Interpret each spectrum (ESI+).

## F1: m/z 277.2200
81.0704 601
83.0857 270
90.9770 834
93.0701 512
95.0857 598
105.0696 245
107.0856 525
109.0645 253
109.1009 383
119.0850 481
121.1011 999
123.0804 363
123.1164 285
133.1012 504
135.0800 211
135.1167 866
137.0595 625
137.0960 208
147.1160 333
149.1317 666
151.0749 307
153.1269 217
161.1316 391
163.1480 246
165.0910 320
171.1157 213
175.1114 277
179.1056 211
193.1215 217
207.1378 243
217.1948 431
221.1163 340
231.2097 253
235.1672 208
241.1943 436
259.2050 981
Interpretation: No confident formula. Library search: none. tR 15.5 min. Collision energy 25.

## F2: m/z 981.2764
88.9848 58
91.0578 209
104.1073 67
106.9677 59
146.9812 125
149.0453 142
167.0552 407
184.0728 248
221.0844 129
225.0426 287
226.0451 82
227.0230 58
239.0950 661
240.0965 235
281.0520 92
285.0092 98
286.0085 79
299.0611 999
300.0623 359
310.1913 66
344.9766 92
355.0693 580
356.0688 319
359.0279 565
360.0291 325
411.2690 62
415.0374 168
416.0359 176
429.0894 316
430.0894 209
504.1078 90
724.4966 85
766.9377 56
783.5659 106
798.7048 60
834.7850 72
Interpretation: Likely siloxane background ion. tR 15.2 min. Collision energy 25.

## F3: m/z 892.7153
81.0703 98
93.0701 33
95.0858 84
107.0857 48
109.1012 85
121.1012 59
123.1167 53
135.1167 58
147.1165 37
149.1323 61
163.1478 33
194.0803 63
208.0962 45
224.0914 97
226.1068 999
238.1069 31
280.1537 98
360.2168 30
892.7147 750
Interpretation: Small ions: 149.1323 C11H17+, 135.1167 C10H15+, 123.1167 C9H15+, 121.1012 C9H13+, 109.1012 C8H13+, 95.0858 C7H11+, 81.0703 C6H9+. No confident formula. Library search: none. tR 15.6 min. Collision energy 25.

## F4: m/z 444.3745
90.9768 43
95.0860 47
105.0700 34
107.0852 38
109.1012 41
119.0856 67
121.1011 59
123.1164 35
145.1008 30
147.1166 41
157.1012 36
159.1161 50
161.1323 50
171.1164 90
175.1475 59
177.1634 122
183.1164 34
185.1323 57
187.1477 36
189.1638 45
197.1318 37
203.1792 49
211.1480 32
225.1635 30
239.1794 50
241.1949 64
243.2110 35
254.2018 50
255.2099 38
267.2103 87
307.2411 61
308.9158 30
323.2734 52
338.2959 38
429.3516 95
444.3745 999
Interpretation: Small ions: 171.1164 C13H15+, 161.1323 C12H17+, 157.1012 C12H13+, 147.1166 C11H15+, 123.1164 C9H15+, 121.1011 C9H13+, 119.0856 C9H11+, 109.1012 C8H13+, 107.0852 C8H11+, 105.0700 C8H9+, 95.0860 C7H11+. No confident formula. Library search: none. tR 15.3 min. Collision energy 25.

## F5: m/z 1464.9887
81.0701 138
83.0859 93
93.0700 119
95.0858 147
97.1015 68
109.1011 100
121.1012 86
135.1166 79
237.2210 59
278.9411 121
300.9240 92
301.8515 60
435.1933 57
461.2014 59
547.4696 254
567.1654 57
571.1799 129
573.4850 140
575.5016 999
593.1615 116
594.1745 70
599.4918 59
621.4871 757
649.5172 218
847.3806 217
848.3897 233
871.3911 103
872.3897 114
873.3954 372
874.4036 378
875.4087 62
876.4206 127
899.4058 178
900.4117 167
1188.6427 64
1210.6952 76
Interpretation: Ion formula probably C81H144NO17P2+. Much of the strong signal is not assigned to this ion. tR 15.8 min. Collision energy 25.

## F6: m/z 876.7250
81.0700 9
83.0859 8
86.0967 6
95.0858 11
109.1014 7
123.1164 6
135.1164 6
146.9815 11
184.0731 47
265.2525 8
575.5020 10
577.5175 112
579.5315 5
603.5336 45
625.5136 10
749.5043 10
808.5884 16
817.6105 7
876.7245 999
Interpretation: Small ions: 135.1164 C10H15+, 109.1014 C8H13+, 95.0858 C7H11+, 86.0967 C5H12N+, 83.0859 C6H11+, 81.0700 C6H9+. No confident formula. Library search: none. tR 15.4 min. Collision energy 25.

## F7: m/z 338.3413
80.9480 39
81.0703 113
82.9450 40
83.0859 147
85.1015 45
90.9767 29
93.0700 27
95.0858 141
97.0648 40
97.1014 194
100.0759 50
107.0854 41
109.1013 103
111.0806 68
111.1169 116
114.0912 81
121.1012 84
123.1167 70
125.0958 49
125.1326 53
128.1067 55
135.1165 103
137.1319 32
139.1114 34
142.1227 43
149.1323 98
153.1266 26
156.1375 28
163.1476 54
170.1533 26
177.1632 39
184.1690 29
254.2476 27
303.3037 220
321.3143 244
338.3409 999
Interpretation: The ion is C22H44NO+. Likely class: Fatty Acyls. Possibly formed in the source. tR 15.3 min. Collision energy 25.
Peak formulas, by exact mass: 81.0703 C6H9+ | 83.0859 C6H11+ | 85.1015 C6H13+ | 93.0700 C7H9+ | 95.0858 C7H11+ | 97.0648 C6H9O+ | 97.1014 C7H13+ | 100.0759 C5H10NO+ | 107.0854 C8H11+ | 109.1013 C8H13+ | 111.0806 C7H11O+ | 111.1169 C8H15+ | 114.0912 C6H12NO+ | 121.1012 C9H13+ | 123.1167 C9H15+ | 125.0958 C8H13O+ | 125.1326 C9H17+ | 128.1067 C7H14NO+ | 135.1165 C10H15+ | 137.1319 C10H17+ | 139.1114 C9H15O+ | 142.1227 C8H16NO+ | 149.1323 C11H17+ | 153.1266 C10H17O+ | 156.1375 C9H18NO+ | 163.1476 C12H19+ | 170.1533 C10H20NO+ | 177.1632 C13H21+ | 184.1690 C11H22NO+ | 254.2476 C16H32NO+ | 338.3409 C22H44NO+ (precursor)

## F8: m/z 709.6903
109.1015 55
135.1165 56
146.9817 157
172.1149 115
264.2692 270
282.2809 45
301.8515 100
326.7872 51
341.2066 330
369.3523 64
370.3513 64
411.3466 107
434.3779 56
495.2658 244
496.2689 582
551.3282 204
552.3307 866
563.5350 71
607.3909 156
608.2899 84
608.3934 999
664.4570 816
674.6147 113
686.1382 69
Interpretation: Small ions: 135.1165 C10H15+, 109.1015 C8H13+. No confident formula. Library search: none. tR 15.2 min. Collision energy 25.

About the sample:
Sample origin: Homo sapiens
Mass spectrometer: ABI Sciex 6600 TripleTOF
Study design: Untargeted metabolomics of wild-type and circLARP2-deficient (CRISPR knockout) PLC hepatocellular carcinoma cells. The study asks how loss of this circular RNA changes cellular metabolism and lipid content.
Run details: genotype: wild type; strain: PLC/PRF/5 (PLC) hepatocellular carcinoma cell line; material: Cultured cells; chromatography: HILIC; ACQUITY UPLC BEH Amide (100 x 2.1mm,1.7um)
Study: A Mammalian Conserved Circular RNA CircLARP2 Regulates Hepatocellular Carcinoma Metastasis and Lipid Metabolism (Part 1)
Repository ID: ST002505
